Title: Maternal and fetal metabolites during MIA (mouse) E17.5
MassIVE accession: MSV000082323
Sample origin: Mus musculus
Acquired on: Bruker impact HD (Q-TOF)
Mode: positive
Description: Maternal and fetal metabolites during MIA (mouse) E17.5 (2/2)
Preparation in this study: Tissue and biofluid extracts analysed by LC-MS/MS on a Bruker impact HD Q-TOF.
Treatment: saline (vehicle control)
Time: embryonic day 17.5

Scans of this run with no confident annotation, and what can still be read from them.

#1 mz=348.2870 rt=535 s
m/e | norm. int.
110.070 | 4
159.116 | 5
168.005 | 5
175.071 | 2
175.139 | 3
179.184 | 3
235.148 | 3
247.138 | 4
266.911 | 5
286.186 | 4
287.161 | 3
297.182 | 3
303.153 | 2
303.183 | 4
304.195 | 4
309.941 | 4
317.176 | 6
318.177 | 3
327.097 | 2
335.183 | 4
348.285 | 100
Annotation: Ion formula C20H39NNaO2+; adduct and structure open. This ion alone may not settle the call.

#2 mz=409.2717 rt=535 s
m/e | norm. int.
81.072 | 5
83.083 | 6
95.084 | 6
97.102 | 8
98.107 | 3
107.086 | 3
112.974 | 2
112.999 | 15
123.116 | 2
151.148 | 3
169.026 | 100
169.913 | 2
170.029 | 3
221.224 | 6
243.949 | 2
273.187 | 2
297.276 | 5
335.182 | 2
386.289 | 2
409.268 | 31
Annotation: Ranked ion formulas (unconfirmed): C20H42O6P+ (score 0.10, explains 36%).

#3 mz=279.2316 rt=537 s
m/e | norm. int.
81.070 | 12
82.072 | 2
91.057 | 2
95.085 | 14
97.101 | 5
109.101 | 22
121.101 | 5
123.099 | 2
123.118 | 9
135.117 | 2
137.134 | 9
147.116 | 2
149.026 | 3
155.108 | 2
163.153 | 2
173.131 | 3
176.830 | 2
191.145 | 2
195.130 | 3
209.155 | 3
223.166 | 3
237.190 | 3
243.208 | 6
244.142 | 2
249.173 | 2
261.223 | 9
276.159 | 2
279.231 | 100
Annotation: Ion C18H31O2+, likely [M+H]+ of C18H30O2; structure open. A better scan would help confirm this.
Peaks:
81.070: C6H9+
95.085: C7H11+
97.101: C7H13+
109.101: C8H13+
121.101: C9H13+
135.117: C10H15+
147.116: C11H15+
279.231: precursor

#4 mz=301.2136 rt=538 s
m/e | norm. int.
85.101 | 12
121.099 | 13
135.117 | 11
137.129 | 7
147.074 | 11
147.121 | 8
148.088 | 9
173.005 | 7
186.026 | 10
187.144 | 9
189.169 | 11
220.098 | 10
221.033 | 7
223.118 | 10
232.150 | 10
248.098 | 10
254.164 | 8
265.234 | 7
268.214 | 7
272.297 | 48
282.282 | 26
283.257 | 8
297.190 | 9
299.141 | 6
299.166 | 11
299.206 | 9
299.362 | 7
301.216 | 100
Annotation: By mass alone: 135.117 C10H15+, 85.101 C6H13+.

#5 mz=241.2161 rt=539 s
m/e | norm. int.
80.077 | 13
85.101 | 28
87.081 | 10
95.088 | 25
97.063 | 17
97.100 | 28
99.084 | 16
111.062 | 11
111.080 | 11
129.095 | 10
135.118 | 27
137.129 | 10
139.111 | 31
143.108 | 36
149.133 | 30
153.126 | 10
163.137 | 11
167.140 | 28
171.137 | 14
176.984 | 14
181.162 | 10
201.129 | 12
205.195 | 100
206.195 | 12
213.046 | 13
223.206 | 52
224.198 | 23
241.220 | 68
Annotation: Losses from the precursor: H2O to 223.206, 2 H2O to 205.195. By mass alone: 87.081 C5H11O+, 85.101 C6H13+.

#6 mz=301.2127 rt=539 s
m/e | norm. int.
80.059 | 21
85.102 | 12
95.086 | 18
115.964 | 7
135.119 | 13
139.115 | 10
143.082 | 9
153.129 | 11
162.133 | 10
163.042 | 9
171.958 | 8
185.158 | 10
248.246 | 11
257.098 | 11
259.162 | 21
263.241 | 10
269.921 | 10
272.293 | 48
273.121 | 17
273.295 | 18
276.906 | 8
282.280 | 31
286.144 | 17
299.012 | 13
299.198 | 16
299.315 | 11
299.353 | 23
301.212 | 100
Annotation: Ion formula C18H30NaO2+; adduct and structure open. This ion alone may not settle the call.

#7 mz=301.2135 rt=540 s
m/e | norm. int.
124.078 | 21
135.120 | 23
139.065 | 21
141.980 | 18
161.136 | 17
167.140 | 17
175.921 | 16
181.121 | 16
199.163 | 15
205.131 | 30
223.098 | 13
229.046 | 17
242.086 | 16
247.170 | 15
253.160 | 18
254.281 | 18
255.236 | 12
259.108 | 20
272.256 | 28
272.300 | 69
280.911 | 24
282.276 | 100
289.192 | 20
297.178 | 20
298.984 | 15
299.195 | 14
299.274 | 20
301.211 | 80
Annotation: Ion formula C18H30NaO2+; adduct and structure open. This ion alone may not settle the call. Some main peaks are unassigned, so the spectrum may be mixed.

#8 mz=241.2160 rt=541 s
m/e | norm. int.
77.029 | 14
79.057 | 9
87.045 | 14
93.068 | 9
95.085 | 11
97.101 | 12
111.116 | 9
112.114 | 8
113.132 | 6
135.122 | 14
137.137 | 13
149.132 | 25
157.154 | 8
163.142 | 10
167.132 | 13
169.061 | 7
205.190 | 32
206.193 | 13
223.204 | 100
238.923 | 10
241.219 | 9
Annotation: Ion formula probably C15H29O2+.

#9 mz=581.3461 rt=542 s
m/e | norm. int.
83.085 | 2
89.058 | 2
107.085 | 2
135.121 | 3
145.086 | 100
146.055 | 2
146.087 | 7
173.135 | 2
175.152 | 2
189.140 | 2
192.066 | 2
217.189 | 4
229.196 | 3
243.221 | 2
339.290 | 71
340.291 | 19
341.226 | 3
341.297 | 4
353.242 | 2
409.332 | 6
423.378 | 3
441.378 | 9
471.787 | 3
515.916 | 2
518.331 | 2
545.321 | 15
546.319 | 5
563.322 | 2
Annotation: Ion C28H54O10P+, likely [M+H]+ of C28H53O10P; structure open. Class: Glycerophospholipids.
Peaks:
145.086: C7H13O3+
339.290: C21H39O3+
409.332: C25H45O4+
545.321: C28H50O8P+

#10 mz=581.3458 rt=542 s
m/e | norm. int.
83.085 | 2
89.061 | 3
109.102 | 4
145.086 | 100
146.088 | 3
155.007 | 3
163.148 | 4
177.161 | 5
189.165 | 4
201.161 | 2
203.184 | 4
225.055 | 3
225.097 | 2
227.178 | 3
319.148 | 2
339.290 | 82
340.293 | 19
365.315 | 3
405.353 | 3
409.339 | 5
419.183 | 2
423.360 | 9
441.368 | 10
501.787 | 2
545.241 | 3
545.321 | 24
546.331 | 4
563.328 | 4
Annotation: Ion C28H54O10P+, likely [M+H]+ of C28H53O10P; structure open. Class: Glycerophospholipids.
Peaks:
145.086: C7H13O3+
339.290: C21H39O3+

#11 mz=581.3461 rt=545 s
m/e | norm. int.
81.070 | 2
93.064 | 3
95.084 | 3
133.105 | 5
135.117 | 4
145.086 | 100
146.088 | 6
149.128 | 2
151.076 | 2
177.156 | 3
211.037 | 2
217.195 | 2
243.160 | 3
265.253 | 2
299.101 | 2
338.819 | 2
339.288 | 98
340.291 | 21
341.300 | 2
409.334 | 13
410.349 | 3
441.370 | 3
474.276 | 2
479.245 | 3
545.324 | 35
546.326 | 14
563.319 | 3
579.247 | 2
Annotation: Ion C28H54O10P+, likely [M+H]+ of C28H53O10P; structure open. Class: Glycerophospholipids.
Peaks:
135.117: C10H15+
145.086: C7H13O3+
339.288: C21H39O3+
545.324: C28H50O8P+

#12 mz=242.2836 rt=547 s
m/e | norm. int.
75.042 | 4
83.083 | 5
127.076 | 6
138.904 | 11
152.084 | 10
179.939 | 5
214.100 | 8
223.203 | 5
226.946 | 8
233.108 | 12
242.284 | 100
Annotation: Ion formula probably C16H36N+.

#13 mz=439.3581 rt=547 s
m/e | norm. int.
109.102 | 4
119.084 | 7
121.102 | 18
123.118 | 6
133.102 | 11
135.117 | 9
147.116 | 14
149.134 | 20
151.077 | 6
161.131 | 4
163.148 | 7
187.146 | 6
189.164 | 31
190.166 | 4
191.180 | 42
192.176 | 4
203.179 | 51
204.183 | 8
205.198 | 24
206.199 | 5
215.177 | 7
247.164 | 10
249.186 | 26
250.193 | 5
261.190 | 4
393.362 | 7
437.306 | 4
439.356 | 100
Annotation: Ion formula probably C30H47O2+. A better scan would help confirm this.
Peaks:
109.102: C8H13+
133.102: C10H13+
135.117: C10H15+
161.131: C12H17+
163.148: C12H19+
189.164: C14H21+
191.180: C14H23+
203.179: C15H23+
249.186: C16H25O2+
439.356: precursor

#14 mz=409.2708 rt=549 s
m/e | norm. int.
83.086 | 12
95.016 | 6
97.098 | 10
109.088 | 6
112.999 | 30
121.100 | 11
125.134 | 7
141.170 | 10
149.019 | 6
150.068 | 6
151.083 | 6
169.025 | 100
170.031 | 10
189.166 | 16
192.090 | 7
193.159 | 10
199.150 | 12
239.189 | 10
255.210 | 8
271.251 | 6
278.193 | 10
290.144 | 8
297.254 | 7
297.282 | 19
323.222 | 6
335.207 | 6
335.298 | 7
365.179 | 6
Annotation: By mass alone: 169.025 C6H5N2O4+, 121.100 C9H13+, 83.086 C6H11+.

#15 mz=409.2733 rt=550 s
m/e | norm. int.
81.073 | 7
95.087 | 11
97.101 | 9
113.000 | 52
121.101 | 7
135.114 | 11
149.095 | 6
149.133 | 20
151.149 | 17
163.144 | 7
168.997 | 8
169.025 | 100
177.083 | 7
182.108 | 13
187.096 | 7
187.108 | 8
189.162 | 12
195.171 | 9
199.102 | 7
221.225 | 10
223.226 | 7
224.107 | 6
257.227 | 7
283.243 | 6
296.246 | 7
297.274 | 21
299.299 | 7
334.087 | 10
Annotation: By mass alone: 169.025 C6H5N2O4+, 163.144 C7H19N2O2+, 149.133 C11H17+, 121.101 C9H13+, 97.101 C7H13+.

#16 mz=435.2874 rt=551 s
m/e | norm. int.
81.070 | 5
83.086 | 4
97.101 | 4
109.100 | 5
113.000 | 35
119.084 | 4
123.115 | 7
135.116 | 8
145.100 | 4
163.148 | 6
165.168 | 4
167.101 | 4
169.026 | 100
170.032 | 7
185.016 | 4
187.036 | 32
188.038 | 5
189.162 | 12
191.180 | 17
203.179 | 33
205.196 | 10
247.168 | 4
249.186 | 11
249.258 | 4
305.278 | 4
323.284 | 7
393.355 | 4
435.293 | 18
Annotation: Ion formula probably C22H44O6P+.
Peaks:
81.070: C6H9+
83.086: C6H11+
97.101: C7H13+
109.100: C8H13+
113.000: CH6O4P+
135.116: C10H15+
145.100: C11H13+
163.148: C12H19+
169.026: C4H10O5P+
187.036: C4H12O6P+
203.179: C15H23+
Candidates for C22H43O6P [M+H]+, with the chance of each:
CCCCCC=CCC=CCCCCCCCCOCC(O)COP(=O)(O)OC (in silico) (17%)
other (83%)

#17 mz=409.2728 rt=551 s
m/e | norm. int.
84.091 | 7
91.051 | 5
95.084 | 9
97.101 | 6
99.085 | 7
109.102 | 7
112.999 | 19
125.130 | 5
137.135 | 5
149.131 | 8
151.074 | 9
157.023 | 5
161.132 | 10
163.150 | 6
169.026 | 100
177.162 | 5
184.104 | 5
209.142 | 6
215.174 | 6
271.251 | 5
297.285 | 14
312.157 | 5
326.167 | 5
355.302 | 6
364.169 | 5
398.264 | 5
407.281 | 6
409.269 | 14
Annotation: By mass alone: 161.132 C12H17+, 109.102 C8H13+, 97.101 C7H13+.

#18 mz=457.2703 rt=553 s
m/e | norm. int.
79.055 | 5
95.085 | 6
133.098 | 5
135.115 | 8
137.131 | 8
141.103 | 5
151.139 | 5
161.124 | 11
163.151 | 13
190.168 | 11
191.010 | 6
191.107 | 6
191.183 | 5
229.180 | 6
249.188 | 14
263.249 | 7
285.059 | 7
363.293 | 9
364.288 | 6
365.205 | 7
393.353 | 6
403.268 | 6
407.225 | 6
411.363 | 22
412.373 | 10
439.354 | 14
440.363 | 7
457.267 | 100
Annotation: By mass alone: 95.085 C7H11+, 79.055 C6H7+.

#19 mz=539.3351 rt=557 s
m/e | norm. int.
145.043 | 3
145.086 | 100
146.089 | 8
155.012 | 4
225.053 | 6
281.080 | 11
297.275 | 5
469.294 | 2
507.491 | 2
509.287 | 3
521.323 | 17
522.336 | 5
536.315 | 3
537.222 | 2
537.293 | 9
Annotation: Ion formula probably C26H52O9P+.
Peaks:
145.086: C7H13O3+
225.053: C7H14O6P+
521.323: C26H50O8P+
